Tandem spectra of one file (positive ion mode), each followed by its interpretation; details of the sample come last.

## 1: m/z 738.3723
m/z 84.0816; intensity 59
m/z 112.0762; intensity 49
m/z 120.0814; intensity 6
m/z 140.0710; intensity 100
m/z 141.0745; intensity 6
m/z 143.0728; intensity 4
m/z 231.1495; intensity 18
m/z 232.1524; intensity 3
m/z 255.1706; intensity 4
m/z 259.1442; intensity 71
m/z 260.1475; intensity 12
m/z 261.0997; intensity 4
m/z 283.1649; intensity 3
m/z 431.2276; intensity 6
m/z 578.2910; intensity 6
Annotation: Small ions: 120.0814 C8H10N+, 84.0816 C5H10N+. Commonly read as 84.0816 (lysine or pipecolate immonium), though other structures fit. RT 354 s.

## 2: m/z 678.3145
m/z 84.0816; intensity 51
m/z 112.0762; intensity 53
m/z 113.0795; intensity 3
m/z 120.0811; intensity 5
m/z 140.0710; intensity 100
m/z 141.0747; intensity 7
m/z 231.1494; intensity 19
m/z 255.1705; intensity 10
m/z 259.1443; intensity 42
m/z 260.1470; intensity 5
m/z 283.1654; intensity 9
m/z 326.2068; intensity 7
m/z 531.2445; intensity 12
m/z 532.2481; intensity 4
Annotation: Small ions: 120.0811 C8H10N+, 84.0816 C5H10N+. Commonly read as 84.0816 (lysine or pipecolate immonium), though other structures fit. RT 352 s.

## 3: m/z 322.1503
m/z 71.0502; intensity 3
m/z 73.0658; intensity 19; label C4H9O+
m/z 89.0242; intensity 5; label C3H5O3+
m/z 89.0606; intensity 4; label C4H9O2+
m/z 101.0605; intensity 20; label C5H9O2+
m/z 105.0705; intensity 4
m/z 115.0758; intensity 32; label C6H11O2+
m/z 117.0550; intensity 5; label C5H9O3+
m/z 121.0652; intensity 5; label C8H9O+
m/z 129.0550; intensity 3
m/z 143.0706; intensity 100
m/z 144.0740; intensity 10
m/z 145.0497; intensity 5; label C6H9O4+
m/z 145.0862; intensity 25; label C7H13O3+
m/z 171.1019; intensity 10; label C9H15O3+
m/z 187.0605; intensity 4; label C8H11O5+
m/z 187.0966; intensity 4
m/z 189.0762; intensity 3
m/z 287.1130; intensity 5; label C13H19O7+ (loss of H2O + NH3)
Annotation: Tentative composition C13H24NO8+. Estimated probability 0.75. RT 354 s.

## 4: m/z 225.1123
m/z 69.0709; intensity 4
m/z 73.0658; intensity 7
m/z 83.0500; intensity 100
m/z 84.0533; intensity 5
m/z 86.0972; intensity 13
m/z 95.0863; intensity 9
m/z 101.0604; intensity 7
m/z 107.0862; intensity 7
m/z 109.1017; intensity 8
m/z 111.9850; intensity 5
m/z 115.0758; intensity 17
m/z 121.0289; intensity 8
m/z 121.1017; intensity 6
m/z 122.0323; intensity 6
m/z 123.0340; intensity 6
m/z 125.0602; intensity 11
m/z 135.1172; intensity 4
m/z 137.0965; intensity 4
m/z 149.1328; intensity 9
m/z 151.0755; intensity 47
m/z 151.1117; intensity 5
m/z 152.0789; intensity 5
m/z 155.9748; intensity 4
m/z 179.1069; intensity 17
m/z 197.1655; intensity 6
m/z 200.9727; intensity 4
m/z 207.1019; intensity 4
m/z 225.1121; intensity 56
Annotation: Neutral losses: CH2O2 to 179.1069. Small ions: 149.1328 C11H17+, 121.1017 C9H13+, 109.1017 C8H13+, 107.0862 C8H11+, 101.0604 C5H9O2+, 95.0863 C7H11+, 86.0972 C5H12N+, 83.0500 C5H7O+, 73.0658 C4H9O+. RT 353 s.

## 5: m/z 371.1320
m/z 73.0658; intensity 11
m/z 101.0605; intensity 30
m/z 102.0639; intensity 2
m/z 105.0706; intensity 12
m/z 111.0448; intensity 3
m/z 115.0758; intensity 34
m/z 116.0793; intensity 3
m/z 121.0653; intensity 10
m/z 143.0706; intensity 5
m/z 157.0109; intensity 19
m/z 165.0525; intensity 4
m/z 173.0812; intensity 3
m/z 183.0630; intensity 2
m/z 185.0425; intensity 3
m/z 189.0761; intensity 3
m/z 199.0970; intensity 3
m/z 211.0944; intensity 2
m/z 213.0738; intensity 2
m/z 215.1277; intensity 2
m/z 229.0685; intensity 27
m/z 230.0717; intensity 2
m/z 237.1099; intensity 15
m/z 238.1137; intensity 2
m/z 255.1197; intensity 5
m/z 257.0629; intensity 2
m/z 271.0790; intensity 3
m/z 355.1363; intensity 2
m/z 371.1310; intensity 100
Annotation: Small ions: 111.0448 C6H7O2+, 105.0706 C8H9+, 101.0605 C5H9O2+, 73.0658 C4H9O+. Candidate ion formulas, none certain: C15H24NaO9+, score 0.18. RT 354 s.

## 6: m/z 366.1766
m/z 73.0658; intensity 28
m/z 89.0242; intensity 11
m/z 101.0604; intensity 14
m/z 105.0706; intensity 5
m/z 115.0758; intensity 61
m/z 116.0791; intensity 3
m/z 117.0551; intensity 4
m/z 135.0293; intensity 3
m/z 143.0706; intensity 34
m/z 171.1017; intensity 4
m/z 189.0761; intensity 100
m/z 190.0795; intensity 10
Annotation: Small ions: 101.0604 C5H9O2+, 89.0242 C3H5O3+, 73.0658 C4H9O+. RT 354 s.

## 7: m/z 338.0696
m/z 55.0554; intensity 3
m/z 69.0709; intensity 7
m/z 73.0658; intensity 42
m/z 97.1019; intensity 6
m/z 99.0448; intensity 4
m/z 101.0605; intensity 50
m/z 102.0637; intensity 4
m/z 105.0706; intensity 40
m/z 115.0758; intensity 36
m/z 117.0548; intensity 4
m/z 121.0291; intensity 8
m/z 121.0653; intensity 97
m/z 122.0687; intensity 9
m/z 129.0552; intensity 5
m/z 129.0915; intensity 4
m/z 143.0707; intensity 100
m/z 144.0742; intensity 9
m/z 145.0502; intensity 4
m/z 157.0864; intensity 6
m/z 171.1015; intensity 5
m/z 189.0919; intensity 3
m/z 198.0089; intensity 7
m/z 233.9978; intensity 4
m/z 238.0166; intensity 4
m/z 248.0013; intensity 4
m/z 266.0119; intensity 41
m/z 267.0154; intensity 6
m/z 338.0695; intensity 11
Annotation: Small ions: 105.0706 C8H9+, 101.0605 C5H9O2+, 97.1019 C7H13+, 73.0658 C4H9O+, 69.0709 C5H9+. Candidate ion formulas, none certain: C15H16NO6S+, score 0.36. RT 352 s.

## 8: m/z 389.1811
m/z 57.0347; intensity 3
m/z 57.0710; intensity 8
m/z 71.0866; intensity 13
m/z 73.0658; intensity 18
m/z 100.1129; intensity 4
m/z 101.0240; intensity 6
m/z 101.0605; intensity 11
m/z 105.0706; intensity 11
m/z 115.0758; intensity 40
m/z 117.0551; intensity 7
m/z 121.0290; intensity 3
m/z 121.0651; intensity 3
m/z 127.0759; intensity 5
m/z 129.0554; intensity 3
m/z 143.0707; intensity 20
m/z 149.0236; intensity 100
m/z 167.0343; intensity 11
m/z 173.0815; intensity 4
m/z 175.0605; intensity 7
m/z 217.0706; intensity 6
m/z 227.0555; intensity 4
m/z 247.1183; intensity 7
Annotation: Candidate ion formulas, none certain: C18H29O9+, score 0.68; C19H25N4O5+, score 0.22. Top candidate: [M+H]+ of C18H28O9. Under C18H29O9+: fragments: 247.1183 C11H19O6+, 217.0706 C9H13O6+, 175.0605 C7H11O5+, 173.0815 C8H13O4+, 167.0343 C8H7O4+, 149.0236 C8H5O3+, 127.0759 C7H11O2+, 117.0551 C5H9O3+, 115.0758 C6H11O2+, 105.0706 C8H9+, 101.0605 C5H9O2+, 101.0240 C4H5O3+, 73.0658 C4H9O+, 71.0866 C5H11+, 57.0710 C4H9+. RT 352 s.

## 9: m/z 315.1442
m/z 55.0554; intensity 5; label C4H7+
m/z 57.0346; intensity 4
m/z 71.0501; intensity 4; label C4H7O+
m/z 73.0658; intensity 41; label C4H9O+
m/z 84.9604; intensity 5
m/z 85.0290; intensity 4
m/z 85.0657; intensity 4; label C5H9O+
m/z 95.0500; intensity 5; label C6H7O+
m/z 101.0241; intensity 7; label C4H5O3+
m/z 101.0605; intensity 18; label C5H9O2+
m/z 103.0398; intensity 11; label C4H7O3+
m/z 105.0706; intensity 100; label C8H9+
m/z 106.0740; intensity 11
m/z 111.0446; intensity 9; label C6H7O2+
m/z 111.0810; intensity 4
m/z 115.0395; intensity 4; label C5H7O3+
m/z 115.0759; intensity 42; label C6H11O2+
m/z 117.0551; intensity 7; label C5H9O3+
m/z 121.0653; intensity 6; label C8H9O+
m/z 127.0761; intensity 5; label C7H11O2+
m/z 129.0552; intensity 9; label C6H9O3+
m/z 143.0707; intensity 45
m/z 145.0496; intensity 5; label C6H9O4+
m/z 173.0815; intensity 6; label C8H13O4+
m/z 175.0286; intensity 4
m/z 187.0971; intensity 4
m/z 191.0592; intensity 5
m/z 315.1436; intensity 4; label C15H23O7+ precursor
Annotation: Tentative composition C15H23O7+. Estimated probability 0.56. RT 355 s.

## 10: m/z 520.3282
m/z 73.0657; intensity 16; label C4H9O+
m/z 101.0603; intensity 17; label C5H9O2+
m/z 105.0706; intensity 15; label C8H9+
m/z 107.0497; intensity 11; label C7H7O+
m/z 115.0758; intensity 26; label C6H11O2+
m/z 117.0550; intensity 27; label C5H9O3+
m/z 130.0504; intensity 19; label C5H8NO3+
m/z 132.0660; intensity 56; label C5H10NO3+
m/z 143.0709; intensity 21
m/z 147.0766; intensity 26
m/z 151.0399; intensity 10; label C8H7O3+
m/z 196.0607; intensity 19; label C9H10NO4+
m/z 227.1429; intensity 19; label C16H19O+
m/z 253.1588; intensity 10; label C18H21O+
m/z 255.1007; intensity 12
m/z 317.2265; intensity 35
m/z 318.2296; intensity 11
m/z 335.2371; intensity 100
m/z 336.2404; intensity 29
m/z 353.2477; intensity 39; label C24H33O2+
m/z 354.2483; intensity 10
m/z 410.2703; intensity 10; label C26H36NO3+
m/z 466.2948; intensity 19
m/z 484.3054; intensity 50; label C29H42NO5+ (loss of 2 H2O)
m/z 485.3095; intensity 14
m/z 502.3161; intensity 48; label C29H44NO6+ (loss of H2O)
m/z 503.3174; intensity 17
m/z 520.3280; intensity 40; label C29H46NO7+ precursor
Annotation: Tentative composition C29H46NO7+. Another ion of the same compound would help confirm this. Estimated probability 0.63. RT 355 s.

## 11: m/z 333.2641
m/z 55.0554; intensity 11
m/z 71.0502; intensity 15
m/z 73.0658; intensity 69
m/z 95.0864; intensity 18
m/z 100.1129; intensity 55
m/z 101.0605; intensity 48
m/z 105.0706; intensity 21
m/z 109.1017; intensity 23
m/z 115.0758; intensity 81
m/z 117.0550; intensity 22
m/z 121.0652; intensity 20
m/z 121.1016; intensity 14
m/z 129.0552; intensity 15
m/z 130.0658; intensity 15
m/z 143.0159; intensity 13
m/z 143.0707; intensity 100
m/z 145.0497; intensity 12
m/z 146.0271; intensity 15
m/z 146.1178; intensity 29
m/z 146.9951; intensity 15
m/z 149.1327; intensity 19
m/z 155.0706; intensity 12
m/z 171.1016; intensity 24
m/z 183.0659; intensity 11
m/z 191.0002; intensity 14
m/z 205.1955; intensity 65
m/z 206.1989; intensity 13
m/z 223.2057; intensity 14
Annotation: Small ions: 130.0658 C9H8N+, 121.1016 C9H13+, 117.0550 C5H9O3+, 109.1017 C8H13+, 105.0706 C8H9+, 101.0605 C5H9O2+, 100.1129 C6H14N+, 95.0864 C7H11+, 73.0658 C4H9O+, 71.0502 C4H7O+, 55.0554 C4H7+. Commonly read as 130.0658 (indole methylene), though other structures fit. RT 356 s.

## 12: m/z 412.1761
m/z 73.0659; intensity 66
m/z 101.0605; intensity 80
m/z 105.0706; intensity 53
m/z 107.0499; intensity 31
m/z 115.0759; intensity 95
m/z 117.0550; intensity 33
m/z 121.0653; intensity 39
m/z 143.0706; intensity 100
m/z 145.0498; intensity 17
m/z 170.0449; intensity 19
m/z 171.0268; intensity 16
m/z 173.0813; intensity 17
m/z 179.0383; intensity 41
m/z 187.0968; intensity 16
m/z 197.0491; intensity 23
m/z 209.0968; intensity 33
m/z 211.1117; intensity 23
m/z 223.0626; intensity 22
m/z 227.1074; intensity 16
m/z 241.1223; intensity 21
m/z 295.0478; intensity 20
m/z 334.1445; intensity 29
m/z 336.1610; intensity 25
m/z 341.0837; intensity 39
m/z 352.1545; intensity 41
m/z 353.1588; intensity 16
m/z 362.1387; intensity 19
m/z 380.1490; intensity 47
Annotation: Neutral losses: C8H13NO5 to 209.0968. Candidate ion formulas, none certain: C23H26NO6+, score 0.67. Top candidate: [M+H]+ of C23H25NO6. Under C23H26NO6+: main product ions: 380.1490 C22H22NO5+, 362.1387 C22H20NO4+, 352.1545 C21H22NO4+, 336.1610 C21H22NO3+, 334.1445 C21H20NO3+, 241.1223 C16H17O2+, 227.1074 C15H15O2+, 211.1117 C15H15O+, 209.0968 C15H13O+, 187.0968 C9H15O4+, 173.0813 C8H13O4+, 170.0449 C7H8NO4+, 145.0498 C6H9O4+, 121.0653 C8H9O+, 117.0550 C5H9O3+, 115.0759 C6H11O2+, 107.0499 C7H7O+, 105.0706 C8H9+, 101.0605 C5H9O2+, 73.0659 C4H9O+. RT 352 s.

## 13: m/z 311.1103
m/z 55.0553; intensity 4; label C4H7+
m/z 69.0709; intensity 3; label C5H9+
m/z 73.0658; intensity 17; label C4H9O+
m/z 95.0865; intensity 3; label C7H11+
m/z 101.0604; intensity 10; label C5H9O2+
m/z 105.0706; intensity 41; label C8H9+
m/z 106.0740; intensity 6
m/z 107.0498; intensity 4; label C7H7O+
m/z 113.0599; intensity 3; label C6H9O2+
m/z 115.0758; intensity 18; label C6H11O2+
m/z 121.0288; intensity 10; label C7H5O2+
m/z 121.0653; intensity 38; label C8H9O+
m/z 135.0806; intensity 3; label C9H11O+
m/z 143.0707; intensity 16
m/z 153.0548; intensity 3; label C8H9O3+
m/z 153.0910; intensity 3; label C9H13O2+
m/z 165.0533; intensity 6; label C7H10NaO3+
m/z 168.0998; intensity 10
m/z 169.0474; intensity 21; label C6H10NaO4+
m/z 171.1020; intensity 4; label C9H15O3+
m/z 173.0449; intensity 6; label C7H9O5+
m/z 181.0863; intensity 3; label C10H13O3+
m/z 183.0637; intensity 4; label C7H12NaO4+
m/z 210.1104; intensity 12
m/z 211.0578; intensity 3; label C8H12NaO5+
m/z 223.0950; intensity 4; label C10H16NaO4+ (loss of C3H4O3)
m/z 267.1103; intensity 5
m/z 311.1105; intensity 100; label C13H20NaO7+ precursor
Annotation: Tentative composition C13H20NaO7+. The call may need more than this one scan. Estimated probability 0.53. RT 353 s.

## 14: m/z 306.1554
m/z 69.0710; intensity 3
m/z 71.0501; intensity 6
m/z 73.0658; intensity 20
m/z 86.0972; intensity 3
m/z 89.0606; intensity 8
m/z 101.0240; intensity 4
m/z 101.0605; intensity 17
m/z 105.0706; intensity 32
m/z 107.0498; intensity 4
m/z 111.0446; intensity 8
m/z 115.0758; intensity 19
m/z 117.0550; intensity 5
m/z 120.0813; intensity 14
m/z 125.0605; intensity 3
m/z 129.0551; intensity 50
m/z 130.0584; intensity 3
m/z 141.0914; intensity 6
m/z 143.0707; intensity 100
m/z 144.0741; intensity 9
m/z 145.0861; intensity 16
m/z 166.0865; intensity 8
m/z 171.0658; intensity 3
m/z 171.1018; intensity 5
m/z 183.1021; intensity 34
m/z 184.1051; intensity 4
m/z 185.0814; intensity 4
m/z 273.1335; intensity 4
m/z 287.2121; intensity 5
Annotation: Candidate ion formulas, none certain: C13H24NO7+, score 0.71. Under C13H24NO7+: peaks explained: 183.1021 C10H15O3+, 171.1018 C9H15O3+, 166.0865 C9H12NO2+, 145.0861 C7H13O3+, 141.0914 C8H13O2+, 129.0551 C6H9O3+, 117.0550 C5H9O3+, 115.0758 C6H11O2+, 111.0446 C6H7O2+, 107.0498 C7H7O+, 105.0706 C8H9+, 101.0605 C5H9O2+, 101.0240 C4H5O3+, 89.0606 C4H9O2+, 73.0658 C4H9O+, 71.0501 C4H7O+. RT 356 s.

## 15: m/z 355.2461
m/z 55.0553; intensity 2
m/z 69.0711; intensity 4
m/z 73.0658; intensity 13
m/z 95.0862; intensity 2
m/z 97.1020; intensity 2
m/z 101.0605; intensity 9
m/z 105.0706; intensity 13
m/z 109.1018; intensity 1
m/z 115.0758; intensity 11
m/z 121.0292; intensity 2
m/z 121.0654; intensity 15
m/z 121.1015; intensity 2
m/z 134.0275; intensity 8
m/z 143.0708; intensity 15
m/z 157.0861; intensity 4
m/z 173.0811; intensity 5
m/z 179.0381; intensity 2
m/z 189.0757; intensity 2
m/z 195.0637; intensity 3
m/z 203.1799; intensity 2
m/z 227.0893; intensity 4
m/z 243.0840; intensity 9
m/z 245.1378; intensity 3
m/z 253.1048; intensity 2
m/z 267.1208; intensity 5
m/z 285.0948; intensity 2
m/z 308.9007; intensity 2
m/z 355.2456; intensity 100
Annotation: Small ions: 121.1015 C9H13+, 109.1018 C8H13+, 105.0706 C8H9+, 101.0605 C5H9O2+, 97.1020 C7H13+, 95.0862 C7H11+, 73.0658 C4H9O+, 69.0711 C5H9+, 55.0553 C4H7+. Candidate ion formulas, none certain: C20H35O5+, score 0.20. RT 353 s.

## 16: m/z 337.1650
m/z 69.0710; intensity 10; label C5H9+
m/z 73.0658; intensity 27; label C4H9O+
m/z 97.1020; intensity 6; label C7H13+
m/z 99.0448; intensity 4
m/z 101.0605; intensity 27; label C5H9O2+
m/z 105.0705; intensity 20; label C8H9+
m/z 115.0757; intensity 33; label C6H11O2+
m/z 117.0549; intensity 3
m/z 121.0290; intensity 4
m/z 121.0653; intensity 100; label C8H9O+
m/z 122.0685; intensity 8
m/z 129.0553; intensity 4
m/z 129.0914; intensity 5; label C7H13O2+
m/z 134.0276; intensity 3
m/z 143.0707; intensity 77
m/z 144.0740; intensity 5
m/z 146.0272; intensity 5
m/z 157.0861; intensity 11; label C8H13O3+
m/z 171.1017; intensity 4
m/z 198.0088; intensity 3
m/z 266.0119; intensity 11
m/z 278.0814; intensity 10
m/z 337.1631; intensity 4; label C18H25O6+ precursor
Annotation: C18H25O6+; most likely C18H24O6 as [M+H]+. No structure assigned. This scan alone may not settle the call. Estimated probability 0.81. RT 354 s.

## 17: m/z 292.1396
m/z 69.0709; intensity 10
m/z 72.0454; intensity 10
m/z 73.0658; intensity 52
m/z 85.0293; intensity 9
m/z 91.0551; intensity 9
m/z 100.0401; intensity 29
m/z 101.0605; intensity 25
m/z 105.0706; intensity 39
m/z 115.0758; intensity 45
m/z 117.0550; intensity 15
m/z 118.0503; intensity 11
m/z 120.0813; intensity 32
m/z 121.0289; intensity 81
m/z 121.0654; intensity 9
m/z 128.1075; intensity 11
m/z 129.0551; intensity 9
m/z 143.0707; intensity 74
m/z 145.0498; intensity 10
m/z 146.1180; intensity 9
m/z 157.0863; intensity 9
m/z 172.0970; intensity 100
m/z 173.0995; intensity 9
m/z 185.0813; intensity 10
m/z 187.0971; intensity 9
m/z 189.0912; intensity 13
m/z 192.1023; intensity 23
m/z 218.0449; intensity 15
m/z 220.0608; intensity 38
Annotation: Small ions: 118.0503 C4H8NO3+, 117.0550 C5H9O3+, 101.0605 C5H9O2+, 100.0401 C4H6NO2+, 91.0551 C7H7+, 85.0293 C4H5O2+, 73.0658 C4H9O+, 72.0454 C3H6NO+, 69.0709 C5H9+. RT 355 s.

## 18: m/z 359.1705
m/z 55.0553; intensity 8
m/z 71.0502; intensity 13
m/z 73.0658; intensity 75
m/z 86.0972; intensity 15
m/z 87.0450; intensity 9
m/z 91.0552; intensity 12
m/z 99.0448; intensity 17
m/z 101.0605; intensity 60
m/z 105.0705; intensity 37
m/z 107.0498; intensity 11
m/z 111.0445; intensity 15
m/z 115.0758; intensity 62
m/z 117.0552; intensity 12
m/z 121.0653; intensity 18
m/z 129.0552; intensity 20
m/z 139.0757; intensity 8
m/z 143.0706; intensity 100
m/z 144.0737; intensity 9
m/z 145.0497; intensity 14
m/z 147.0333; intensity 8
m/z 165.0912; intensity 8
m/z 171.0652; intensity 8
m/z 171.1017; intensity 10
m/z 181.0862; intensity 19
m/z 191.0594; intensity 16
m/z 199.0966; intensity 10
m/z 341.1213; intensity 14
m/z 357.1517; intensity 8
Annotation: Small ions: 117.0552 C5H9O3+, 105.0705 C8H9+, 101.0605 C5H9O2+, 99.0448 C5H7O2+, 91.0552 C7H7+, 87.0450 C4H7O2+, 86.0972 C5H12N+, 73.0658 C4H9O+, 71.0502 C4H7O+, 55.0553 C4H7+. Candidate ion formulas, none certain: C18H23N4O4+, score 0.18. RT 355 s.

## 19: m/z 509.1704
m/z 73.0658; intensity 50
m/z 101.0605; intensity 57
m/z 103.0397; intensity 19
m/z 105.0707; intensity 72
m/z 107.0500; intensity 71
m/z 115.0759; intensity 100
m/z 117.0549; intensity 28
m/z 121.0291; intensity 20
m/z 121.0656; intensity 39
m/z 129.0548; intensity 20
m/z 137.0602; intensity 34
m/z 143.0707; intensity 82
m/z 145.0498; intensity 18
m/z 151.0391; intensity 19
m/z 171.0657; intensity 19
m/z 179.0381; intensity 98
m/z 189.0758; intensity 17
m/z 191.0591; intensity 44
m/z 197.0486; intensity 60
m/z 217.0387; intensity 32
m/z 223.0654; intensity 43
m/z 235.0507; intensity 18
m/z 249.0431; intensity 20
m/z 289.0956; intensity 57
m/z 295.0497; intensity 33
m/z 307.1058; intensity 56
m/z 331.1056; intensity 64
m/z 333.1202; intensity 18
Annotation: Small ions: 121.0656 C8H9O+, 117.0549 C5H9O3+, 107.0500 C7H7O+, 105.0707 C8H9+, 103.0397 C4H7O3+, 101.0605 C5H9O2+, 73.0658 C4H9O+. RT 352 s.

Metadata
Sample origin: Fusarium fujikuroi
Mass spectrometer: Q Exactive
Medium: high-nitrogen ICI medium (60 mM NH4NO3)
Material: culture extract
Treatment: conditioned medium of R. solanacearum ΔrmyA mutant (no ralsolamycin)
Study: Fusarium
Tags: Co-Culture 10% ICI 100% ICI
Repository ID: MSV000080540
